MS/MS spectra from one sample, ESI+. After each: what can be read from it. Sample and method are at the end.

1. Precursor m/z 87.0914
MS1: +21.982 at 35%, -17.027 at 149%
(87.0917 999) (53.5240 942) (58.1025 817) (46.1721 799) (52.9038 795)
Composition C4H11N2+; not identified further. This scan alone may not settle the call. Some main peaks are unassigned, so the spectrum may be mixed. Elutes at 1080 s. Energy setting: 50.

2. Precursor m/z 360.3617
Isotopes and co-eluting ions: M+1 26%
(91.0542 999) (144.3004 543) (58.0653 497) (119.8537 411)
[M]+ of C25H46N; a weak lead is Cetalkonium, CCCCCCCCCCCCCCCC[N+](C)(C)Cc1ccccc1 or something close to it. Likely class: Benzene and substituted derivatives. (p = 0.65). Elutes at 1080 s. Energy setting: 50.
Candidates for C25H46N [M]+, with the chance of each: Cetalkonium, CCCCCCCCCCCCCCCC[N+](C)(C)Cc1ccccc1 0.42; not listed 0.58
Peak assignments: 58.0653 C3H8N+; 91.0542 C7H7+

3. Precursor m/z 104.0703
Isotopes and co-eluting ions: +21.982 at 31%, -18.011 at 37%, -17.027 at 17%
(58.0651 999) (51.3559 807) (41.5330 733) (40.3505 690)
Composition C4H10NO2+; not identified further. This scan alone may not settle the call. Some main peaks are unassigned, so the spectrum may be mixed. Elutes at 1082 s. Energy setting: 50.

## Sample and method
Acquired on: Thermo Orbitrap Exploris 240
Run type: blank
Study: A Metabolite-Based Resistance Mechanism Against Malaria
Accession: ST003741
